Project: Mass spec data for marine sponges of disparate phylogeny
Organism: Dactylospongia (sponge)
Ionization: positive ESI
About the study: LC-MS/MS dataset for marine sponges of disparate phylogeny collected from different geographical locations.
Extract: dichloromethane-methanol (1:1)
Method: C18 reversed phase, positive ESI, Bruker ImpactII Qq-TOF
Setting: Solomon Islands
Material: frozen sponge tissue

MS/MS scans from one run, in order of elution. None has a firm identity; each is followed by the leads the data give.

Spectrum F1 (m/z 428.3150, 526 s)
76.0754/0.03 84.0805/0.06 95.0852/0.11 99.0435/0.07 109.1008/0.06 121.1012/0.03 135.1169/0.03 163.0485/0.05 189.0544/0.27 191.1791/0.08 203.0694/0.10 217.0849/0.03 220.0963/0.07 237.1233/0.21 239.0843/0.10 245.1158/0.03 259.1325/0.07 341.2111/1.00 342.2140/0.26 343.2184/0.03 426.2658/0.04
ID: Fragments with one fitting formula: 109.1008 C8H13+, 95.0852 C7H11+, 84.0805 C5H10N+. Tentative formulas, best first: C27H42NO3+ (score 0.25, explains 70%).

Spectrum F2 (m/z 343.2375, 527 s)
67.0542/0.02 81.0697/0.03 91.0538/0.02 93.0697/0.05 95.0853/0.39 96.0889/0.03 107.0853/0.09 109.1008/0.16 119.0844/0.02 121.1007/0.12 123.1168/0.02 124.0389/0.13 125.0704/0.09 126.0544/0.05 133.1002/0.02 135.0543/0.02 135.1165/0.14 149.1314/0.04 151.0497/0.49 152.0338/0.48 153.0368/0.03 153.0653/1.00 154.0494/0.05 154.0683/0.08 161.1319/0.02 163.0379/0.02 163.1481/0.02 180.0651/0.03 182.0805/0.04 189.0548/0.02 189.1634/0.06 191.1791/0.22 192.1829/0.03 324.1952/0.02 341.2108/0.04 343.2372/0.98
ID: Likely formula C21H30N2O2 ([M+H]+, ion C21H31N2O2+).
Fragment ions: m/z 343.2372 precursor | m/z 189.1634 C14H21+ | m/z 153.0653 C7H9N2O2+ | m/z 151.0497 C7H7N2O2+ | m/z 126.0544 C6H8NO2+ | m/z 125.0704 C6H9N2O+ | m/z 124.0389 C6H6NO2+ | m/z 109.1008 C8H13+ | m/z 107.0853 C8H11+ | m/z 95.0853 C7H11+ | m/z 93.0697 C7H9+
Chance of each structure for C21H30N2O2 [M+H]+: C=C1CCCC2C1(C)CCC(C)C2(C)CC1=C(N)C(=O)C=C(N)C1=O, p=46% | other, p=54%

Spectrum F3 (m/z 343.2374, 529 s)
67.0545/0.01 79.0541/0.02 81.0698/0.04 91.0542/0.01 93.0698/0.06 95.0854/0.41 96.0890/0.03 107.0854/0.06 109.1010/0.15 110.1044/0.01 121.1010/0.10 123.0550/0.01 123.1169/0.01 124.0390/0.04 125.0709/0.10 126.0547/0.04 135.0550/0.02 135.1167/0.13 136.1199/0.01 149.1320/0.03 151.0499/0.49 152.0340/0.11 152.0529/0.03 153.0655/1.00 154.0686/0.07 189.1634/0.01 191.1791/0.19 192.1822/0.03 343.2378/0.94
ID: Likely formula C21H30N2O2 ([M+H]+, ion C21H31N2O2+).
Fragment ions: m/z 343.2378 precursor | m/z 153.0655 C7H9N2O2+ | m/z 151.0499 C7H7N2O2+ | m/z 125.0709 C6H9N2O+ | m/z 109.1010 C8H13+ | m/z 107.0854 C8H11+ | m/z 95.0854 C7H11+ | m/z 93.0698 C7H9+
Chance of each structure for C21H30N2O2 [M+H]+: C=C1CCCC2C1(C)CCC(C)C2(C)CC1=C(N)C(=O)C=C(N)C1=O, p=46% | other, p=54%

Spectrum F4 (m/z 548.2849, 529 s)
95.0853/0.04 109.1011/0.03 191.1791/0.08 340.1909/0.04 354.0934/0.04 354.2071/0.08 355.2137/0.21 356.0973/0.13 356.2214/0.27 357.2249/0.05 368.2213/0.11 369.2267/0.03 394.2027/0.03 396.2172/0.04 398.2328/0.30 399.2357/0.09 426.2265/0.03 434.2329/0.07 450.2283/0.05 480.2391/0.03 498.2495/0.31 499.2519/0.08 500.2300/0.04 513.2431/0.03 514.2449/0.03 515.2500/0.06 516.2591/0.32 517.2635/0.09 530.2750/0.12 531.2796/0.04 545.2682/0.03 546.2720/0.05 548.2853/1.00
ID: Losses from the precursor: H2O to 530.2750, CH4O to 516.2591, C6H12O6 to 368.2213. Tentative formulas, best first: C29H42NO9+ (score 0.78, explains 100%). If right, neutral C29H41NO9, [M+H]+. If C29H42NO9+: fragments: 530.2750 C29H40NO8+, 516.2591 C28H38NO8+, 514.2449 C28H36NO8+, 500.2300 C27H34NO8+, 498.2495 C28H36NO7+, 480.2391 C28H34NO6+, 450.2283 C27H32NO5+, 434.2329 C27H32NO4+, 426.2265 C25H32NO5+, 398.2328 C24H32NO4+, 396.2172 C24H30NO4+, 368.2213 C23H30NO3+, 356.2214 C22H30NO3+, 356.0973 C15H18NO9+, 354.2071 C22H28NO3+, 340.1909 C21H26NO3+, 109.1011 C8H13+, 95.0853 C7H11+.

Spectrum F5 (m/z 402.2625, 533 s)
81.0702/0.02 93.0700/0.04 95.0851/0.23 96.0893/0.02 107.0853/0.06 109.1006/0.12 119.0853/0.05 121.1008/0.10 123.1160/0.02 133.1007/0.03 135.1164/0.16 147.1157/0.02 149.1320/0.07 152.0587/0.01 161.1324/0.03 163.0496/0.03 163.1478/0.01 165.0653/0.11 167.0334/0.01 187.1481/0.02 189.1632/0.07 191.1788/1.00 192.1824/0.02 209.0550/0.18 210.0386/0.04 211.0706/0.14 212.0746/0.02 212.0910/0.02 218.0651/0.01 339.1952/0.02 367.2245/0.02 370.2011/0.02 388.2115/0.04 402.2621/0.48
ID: Best ion formula, uncertain: C24H36NO4+.
Fragment ions: m/z 402.2621 precursor | m/z 189.1632 C14H21+ | m/z 149.1320 C11H17+ | m/z 119.0853 C9H11+ | m/z 109.1006 C8H13+ | m/z 107.0853 C8H11+ | m/z 95.0851 C7H11+

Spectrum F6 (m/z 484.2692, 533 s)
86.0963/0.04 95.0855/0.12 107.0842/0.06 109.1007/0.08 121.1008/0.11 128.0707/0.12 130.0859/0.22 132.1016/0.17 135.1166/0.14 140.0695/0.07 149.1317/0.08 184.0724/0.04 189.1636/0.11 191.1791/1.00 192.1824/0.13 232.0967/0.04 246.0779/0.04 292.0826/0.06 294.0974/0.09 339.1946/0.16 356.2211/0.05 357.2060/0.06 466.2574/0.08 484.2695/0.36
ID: Tentative formulas, best first: C28H38NO6+ (score 0.86, explains 95%). If C28H38NO6+: fragment formulas: 466.2574 C28H36NO5+, 357.2060 C22H29O4+, 356.2211 C22H30NO3+, 339.1946 C22H27O3+, 294.0974 C14H16NO6+, 292.0826 C14H14NO6+, 232.0967 C13H14NO3+, 189.1636 C14H21+, 149.1317 C11H17+, 140.0695 C7H10NO2+, 132.1016 C6H14NO2+, 130.0859 C6H12NO2+, 128.0707 C6H10NO2+, 109.1007 C8H13+, 107.0842 C8H11+, 95.0855 C7H11+, 86.0963 C5H12N+.

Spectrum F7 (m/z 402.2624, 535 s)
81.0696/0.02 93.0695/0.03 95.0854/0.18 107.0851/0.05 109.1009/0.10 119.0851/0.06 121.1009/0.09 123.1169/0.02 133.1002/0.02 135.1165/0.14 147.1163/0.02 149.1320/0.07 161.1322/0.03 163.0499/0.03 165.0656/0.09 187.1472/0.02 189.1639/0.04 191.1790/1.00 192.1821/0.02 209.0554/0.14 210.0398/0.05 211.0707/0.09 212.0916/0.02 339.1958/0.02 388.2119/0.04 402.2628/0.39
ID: Best ion formula, uncertain: C24H36NO4+.
Fragment ions: m/z 402.2628 precursor | m/z 189.1639 C14H21+ | m/z 149.1320 C11H17+ | m/z 119.0851 C9H11+ | m/z 109.1009 C8H13+ | m/z 107.0851 C8H11+ | m/z 95.0854 C7H11+

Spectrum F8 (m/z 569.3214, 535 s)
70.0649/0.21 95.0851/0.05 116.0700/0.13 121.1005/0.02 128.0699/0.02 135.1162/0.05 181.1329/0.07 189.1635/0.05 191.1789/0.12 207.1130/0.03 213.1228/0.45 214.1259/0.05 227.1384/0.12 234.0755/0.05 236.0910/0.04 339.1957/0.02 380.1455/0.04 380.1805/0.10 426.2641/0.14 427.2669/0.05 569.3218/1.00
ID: Likely formula C32H44N2O7 ([M+H]+, ion C32H45N2O7+).
Fragment ions: m/z 569.3218 precursor | m/z 426.2641 C26H36NO4+ | m/z 339.1957 C22H27O3+ | m/z 236.0910 C12H14NO4+ | m/z 234.0755 C12H12NO4+ | m/z 227.1384 C11H19N2O3+ | m/z 213.1228 C10H17N2O3+ | m/z 207.1130 C11H15N2O2+ | m/z 189.1635 C14H21+ | m/z 181.1329 C10H17N2O+ | m/z 128.0699 C6H10NO2+ | m/z 116.0700 C5H10NO2+ | m/z 95.0851 C7H11+ | m/z 70.0649 C4H8N+

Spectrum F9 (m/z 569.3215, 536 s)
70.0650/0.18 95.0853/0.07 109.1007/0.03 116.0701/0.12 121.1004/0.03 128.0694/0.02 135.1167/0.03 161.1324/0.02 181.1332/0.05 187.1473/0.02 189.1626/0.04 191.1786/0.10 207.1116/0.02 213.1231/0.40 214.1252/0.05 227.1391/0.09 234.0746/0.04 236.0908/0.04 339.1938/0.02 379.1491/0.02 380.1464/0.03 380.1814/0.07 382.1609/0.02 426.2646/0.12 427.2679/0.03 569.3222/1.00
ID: Likely formula C32H44N2O7 ([M+H]+, ion C32H45N2O7+).
Fragment ions: m/z 569.3222 precursor | m/z 426.2646 C26H36NO4+ | m/z 380.1464 C22H22NO5+ | m/z 379.1491 C18H23N2O7+ | m/z 236.0908 C12H14NO4+ | m/z 234.0746 C12H12NO4+ | m/z 227.1391 C11H19N2O3+ | m/z 213.1231 C10H17N2O3+ | m/z 207.1116 C11H15N2O2+ | m/z 189.1626 C14H21+ | m/z 187.1473 C14H19+ | m/z 181.1332 C10H17N2O+ | m/z 161.1324 C12H17+ | m/z 128.0694 C6H10NO2+ | m/z 116.0701 C5H10NO2+ | m/z 109.1007 C8H13+ | m/z 95.0853 C7H11+ | m/z 70.0650 C4H8N+

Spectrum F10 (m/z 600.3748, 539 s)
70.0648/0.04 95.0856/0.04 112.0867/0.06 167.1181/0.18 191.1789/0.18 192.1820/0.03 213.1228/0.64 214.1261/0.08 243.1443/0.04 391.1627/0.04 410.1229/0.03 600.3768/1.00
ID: Fragments with one fitting formula: 95.0856 C7H11+, 70.0648 C4H8N+.

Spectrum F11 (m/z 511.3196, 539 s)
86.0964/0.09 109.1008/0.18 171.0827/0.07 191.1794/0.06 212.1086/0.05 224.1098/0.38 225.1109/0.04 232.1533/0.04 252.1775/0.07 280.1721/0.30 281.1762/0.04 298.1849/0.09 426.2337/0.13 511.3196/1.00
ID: Fragments with one fitting formula: 109.1008 C8H13+, 86.0964 C5H12N+. Tentative formulas, best first: C27H47N2O5S+ (score 0.24, explains 100%).

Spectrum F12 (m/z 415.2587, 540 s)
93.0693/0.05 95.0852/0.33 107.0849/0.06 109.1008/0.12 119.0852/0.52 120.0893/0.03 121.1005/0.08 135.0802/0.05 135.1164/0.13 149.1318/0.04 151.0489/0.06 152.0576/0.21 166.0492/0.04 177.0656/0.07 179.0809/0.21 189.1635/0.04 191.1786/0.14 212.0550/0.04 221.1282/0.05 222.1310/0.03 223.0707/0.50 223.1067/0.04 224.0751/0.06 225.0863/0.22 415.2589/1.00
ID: Best ion formula, uncertain: C27H36NaO2+. This ion alone may not settle the call.
Fragment ions: m/z 415.2589 precursor | m/z 189.1635 C14H21+ | m/z 149.1318 C11H17+ | m/z 135.0802 C9H11O+ | m/z 119.0852 C9H11+ | m/z 109.1008 C8H13+ | m/z 107.0849 C8H11+ | m/z 95.0852 C7H11+ | m/z 93.0693 C7H9+

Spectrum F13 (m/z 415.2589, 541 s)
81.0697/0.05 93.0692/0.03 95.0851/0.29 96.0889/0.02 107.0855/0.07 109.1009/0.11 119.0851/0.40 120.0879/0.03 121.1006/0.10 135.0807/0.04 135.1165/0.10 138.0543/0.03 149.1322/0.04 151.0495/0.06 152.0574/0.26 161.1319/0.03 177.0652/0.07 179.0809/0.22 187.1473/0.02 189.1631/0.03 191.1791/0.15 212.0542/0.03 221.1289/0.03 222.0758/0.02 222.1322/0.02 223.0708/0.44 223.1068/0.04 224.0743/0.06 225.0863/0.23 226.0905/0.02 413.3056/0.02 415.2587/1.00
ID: Best ion formula, uncertain: C27H36NaO2+. This ion alone may not settle the call.

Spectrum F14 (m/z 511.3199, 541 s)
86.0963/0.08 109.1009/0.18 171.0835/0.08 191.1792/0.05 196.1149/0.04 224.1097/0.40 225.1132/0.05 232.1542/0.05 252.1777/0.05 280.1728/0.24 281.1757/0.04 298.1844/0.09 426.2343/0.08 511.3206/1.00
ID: Fragments with one fitting formula: 109.1009 C8H13+, 86.0963 C5H12N+. Tentative formulas, best first: C27H47N2O5S+ (score 0.27, explains 100%).

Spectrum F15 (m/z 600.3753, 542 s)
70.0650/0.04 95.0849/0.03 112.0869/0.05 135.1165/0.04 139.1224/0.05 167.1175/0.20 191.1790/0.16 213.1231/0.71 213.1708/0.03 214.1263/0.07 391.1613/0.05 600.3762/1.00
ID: Fragments with one fitting formula: 70.0650 C4H8N+.

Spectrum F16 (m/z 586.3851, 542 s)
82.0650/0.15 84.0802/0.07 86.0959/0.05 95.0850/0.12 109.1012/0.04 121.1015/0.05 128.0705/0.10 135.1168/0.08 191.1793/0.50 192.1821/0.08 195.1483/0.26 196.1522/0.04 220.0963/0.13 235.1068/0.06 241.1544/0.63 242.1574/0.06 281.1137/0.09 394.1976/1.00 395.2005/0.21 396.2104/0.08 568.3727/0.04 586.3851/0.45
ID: Fragments with one fitting formula: 95.0850 C7H11+, 84.0802 C5H10N+, 82.0650 C5H8N+.
